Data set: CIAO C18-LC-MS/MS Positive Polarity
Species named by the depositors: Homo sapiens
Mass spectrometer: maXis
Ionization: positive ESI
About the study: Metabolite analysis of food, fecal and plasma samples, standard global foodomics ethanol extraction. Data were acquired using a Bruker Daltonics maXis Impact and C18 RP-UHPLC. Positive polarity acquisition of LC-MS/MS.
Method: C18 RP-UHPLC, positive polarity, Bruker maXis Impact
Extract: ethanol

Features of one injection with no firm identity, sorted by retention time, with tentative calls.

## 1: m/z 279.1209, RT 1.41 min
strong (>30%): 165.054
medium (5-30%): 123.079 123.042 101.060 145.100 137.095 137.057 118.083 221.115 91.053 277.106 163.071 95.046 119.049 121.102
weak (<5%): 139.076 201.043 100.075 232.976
Fragments with one fitting formula: 145.100 C11H13+, 137.095 C9H13O+, 101.060 C5H9O2+, 91.053 C7H7+. No formula scored well. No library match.

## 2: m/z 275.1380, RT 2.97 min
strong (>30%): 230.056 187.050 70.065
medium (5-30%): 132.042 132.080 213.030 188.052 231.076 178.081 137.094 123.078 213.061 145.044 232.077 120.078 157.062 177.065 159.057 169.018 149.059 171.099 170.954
Fragments with one fitting formula: 132.080 C9H10N+, 70.065 C4H8N+. Possible markers: 70.065 (proline immonium). No formula scored well. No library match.

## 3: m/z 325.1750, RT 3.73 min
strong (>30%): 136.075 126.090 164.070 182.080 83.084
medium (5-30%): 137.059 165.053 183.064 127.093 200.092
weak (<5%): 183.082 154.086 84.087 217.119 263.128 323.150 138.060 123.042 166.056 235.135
Tentative composition C16H25N2O5+.
Assigned peaks: 183.064: C9H11O4+; 182.080: C9H12NO3+; 165.053: C9H9O3+; 164.070: C9H10NO2+; 154.086: C8H12NO2+; 136.075: C8H10NO+; 126.090: C7H12NO+; 83.084: C6H11+

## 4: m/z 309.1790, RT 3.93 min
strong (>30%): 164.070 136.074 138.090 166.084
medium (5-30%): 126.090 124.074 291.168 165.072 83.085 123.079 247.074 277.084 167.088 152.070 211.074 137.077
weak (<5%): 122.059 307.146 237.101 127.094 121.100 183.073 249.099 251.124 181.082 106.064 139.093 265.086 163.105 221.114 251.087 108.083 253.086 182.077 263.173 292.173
Fragments with one fitting formula: 138.090 C8H12NO+, 83.085 C6H11+. No formula scored well. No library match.

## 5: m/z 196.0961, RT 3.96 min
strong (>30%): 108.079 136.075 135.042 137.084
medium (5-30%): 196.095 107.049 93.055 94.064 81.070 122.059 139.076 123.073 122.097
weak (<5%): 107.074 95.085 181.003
Tentative composition C10H14NO3+. Possibly formed in the source.
Assigned peaks: 196.095: C10H14NO3+ precursor; 136.075: C8H10NO+ (loss of C2H4O2); 135.042: C8H7O2+ (loss of C2H7NO); 122.059: C7H8NO+ (loss of C3H6O2); 108.079: C7H10N+ (loss of C3H4O3); 95.085: C7H11+; 94.064: C6H8N+; 81.070: C6H9+

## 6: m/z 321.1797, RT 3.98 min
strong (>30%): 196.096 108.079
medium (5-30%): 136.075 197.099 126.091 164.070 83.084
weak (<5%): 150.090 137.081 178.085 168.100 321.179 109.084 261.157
Tentative composition C17H25N2O4+. A better scan would help confirm this.
Assigned peaks: 321.179: C17H25N2O4+ precursor; 196.096: C10H14NO3+; 178.085: C10H12NO2+; 168.100: C9H14NO2+; 164.070: C9H10NO2+; 150.090: C9H12NO+; 136.075: C8H10NO+; 126.091: C7H12NO+; 108.079: C7H10N+; 83.084: C6H11+

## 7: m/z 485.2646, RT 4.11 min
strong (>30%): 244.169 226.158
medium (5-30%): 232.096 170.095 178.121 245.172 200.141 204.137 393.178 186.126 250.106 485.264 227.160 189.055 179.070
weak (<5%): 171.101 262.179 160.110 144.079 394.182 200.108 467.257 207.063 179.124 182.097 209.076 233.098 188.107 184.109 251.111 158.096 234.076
Tentatively CCOc1cc(CC(=O)NC(CC(C)(C)O)c2ccccc2N2CCCC(O)C2)ccc1C(=O)O or a related isomer (C27H36N2O6, [M+H]+).
Assigned peaks: 485.264: C27H37N2O6+ precursor; 250.106: C13H16NO4+; 244.169: C16H22NO+; 226.158: C16H20N+; 204.137: C13H18NO+; 200.141: C14H18N+; 186.126: C13H16N+; 178.121: C11H16NO+; 170.095: C12H12N+

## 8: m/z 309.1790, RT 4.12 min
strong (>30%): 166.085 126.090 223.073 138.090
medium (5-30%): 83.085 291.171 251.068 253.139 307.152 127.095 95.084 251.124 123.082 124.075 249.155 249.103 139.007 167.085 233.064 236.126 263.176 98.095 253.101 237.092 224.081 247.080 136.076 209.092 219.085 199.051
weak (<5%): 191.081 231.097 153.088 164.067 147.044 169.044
Fragments with one fitting formula: 166.085 C9H12NO2+, 124.075 C7H10NO+, 83.085 C6H11+. No formula scored well. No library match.

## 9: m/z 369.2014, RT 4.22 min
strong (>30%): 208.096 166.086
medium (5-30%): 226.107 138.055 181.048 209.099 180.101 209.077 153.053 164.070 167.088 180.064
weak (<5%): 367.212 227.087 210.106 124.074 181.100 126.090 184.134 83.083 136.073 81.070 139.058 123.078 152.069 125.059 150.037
Tentative formulas, best first: C18H29N2O6+ 0.53. Under C18H29N2O6+: fragment formulas: 226.107 C11H16NO4+, 208.096 C11H14NO3+, 181.048 C9H9O4+, 180.101 C10H14NO2+, 180.064 C9H10NO3+, 166.086 C9H12NO2+, 164.070 C9H10NO2+, 153.053 C8H9O3+, 138.055 C7H8NO2+. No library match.

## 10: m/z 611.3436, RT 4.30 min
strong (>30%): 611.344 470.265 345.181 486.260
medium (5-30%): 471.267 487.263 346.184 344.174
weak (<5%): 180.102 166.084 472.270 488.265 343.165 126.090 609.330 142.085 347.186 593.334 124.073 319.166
Tentative formulas, best first: C33H47N4O7+ 0.22. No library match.

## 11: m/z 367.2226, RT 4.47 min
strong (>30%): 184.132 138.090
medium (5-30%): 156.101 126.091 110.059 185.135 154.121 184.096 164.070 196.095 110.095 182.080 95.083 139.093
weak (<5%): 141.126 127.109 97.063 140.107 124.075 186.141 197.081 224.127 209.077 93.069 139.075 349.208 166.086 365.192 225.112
C19H31N2O5+; most likely C19H30N2O5 as [M+H]+. No structure assigned. A better scan would help confirm this.
Assigned peaks: 196.095: C10H14NO3+; 184.132: C10H18NO2+; 184.096: C9H14NO3+; 182.080: C9H12NO3+; 164.070: C9H10NO2+; 156.101: C8H14NO2+; 154.121: C9H16NO+; 141.126: C9H17O+; 140.107: C8H14NO+; 138.090: C8H12NO+; 126.091: C7H12NO+; 110.095: C7H12N+; 110.059: C6H8NO+; 97.063: C6H9O+

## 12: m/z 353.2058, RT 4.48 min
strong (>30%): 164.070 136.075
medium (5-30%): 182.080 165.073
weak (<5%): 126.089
Tentative composition C18H29N2O5+.
Assigned peaks: 182.080: C9H12NO3+; 164.070: C9H10NO2+; 136.075: C8H10NO+

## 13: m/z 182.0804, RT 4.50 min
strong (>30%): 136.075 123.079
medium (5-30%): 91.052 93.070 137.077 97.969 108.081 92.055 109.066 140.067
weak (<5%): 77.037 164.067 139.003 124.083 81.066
Mass differences fit CH2O2 to 136.075. Tentative formulas, best first: C9H12NO3+ 0.91. If right, neutral C9H11NO3, [M+H]+. Under C9H12NO3+: main product ions: 136.075 C8H10NO+, 77.037 C6H5+. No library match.

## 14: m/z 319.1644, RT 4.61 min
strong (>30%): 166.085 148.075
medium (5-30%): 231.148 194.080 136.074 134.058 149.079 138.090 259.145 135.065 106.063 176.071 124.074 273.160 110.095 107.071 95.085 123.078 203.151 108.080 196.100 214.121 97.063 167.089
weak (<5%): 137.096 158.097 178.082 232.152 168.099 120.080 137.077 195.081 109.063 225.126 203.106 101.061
C17H23N2O4+; most likely C17H22N2O4 as [M+H]+. No structure assigned.
Assigned peaks: 231.148: C14H19N2O+ (loss of C3H4O3); 214.121: C14H16NO+; 194.080: C10H12NO3+; 166.085: C9H12NO2+; 148.075: C9H10NO+; 138.090: C8H12NO+; 136.074: C8H10NO+; 134.058: C8H8NO+; 124.074: C7H10NO+; 110.095: C7H12N+; 108.080: C7H10N+; 97.063: C6H9O+; 95.085: C7H11+

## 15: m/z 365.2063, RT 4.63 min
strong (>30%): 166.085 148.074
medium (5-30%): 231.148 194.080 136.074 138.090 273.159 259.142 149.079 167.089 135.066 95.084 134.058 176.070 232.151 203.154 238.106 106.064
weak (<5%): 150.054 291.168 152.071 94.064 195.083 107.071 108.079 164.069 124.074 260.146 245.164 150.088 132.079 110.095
Tentative composition C19H29N2O5+.
Assigned peaks: 291.168: C16H23N2O3+ (loss of C3H6O2); 259.142: C15H19N2O2+; 238.106: C12H16NO4+; 231.148: C14H19N2O+; 194.080: C10H12NO3+; 176.070: C10H10NO2+; 166.085: C9H12NO2+; 150.054: C8H8NO2+; 148.074: C9H10NO+; 138.090: C8H12NO+; 136.074: C8H10NO+; 134.058: C8H8NO+; 106.064: C7H8N+; 95.084: C7H11+

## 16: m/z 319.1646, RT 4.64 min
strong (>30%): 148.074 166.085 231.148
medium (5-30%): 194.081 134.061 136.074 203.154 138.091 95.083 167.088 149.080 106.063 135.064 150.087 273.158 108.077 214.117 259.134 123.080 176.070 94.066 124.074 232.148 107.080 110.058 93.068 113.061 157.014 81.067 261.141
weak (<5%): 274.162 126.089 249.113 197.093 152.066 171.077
C17H23N2O4+; most likely C17H22N2O4 as [M+H]+. No structure assigned.
Assigned peaks: 273.158: C16H21N2O2+ (loss of CH2O2); 231.148: C14H19N2O+ (loss of C3H4O3); 176.070: C10H10NO2+; 166.085: C9H12NO2+; 148.074: C9H10NO+; 138.091: C8H12NO+; 136.074: C8H10NO+; 135.064: C5H11O4+; 124.074: C7H10NO+; 110.058: C6H8NO+
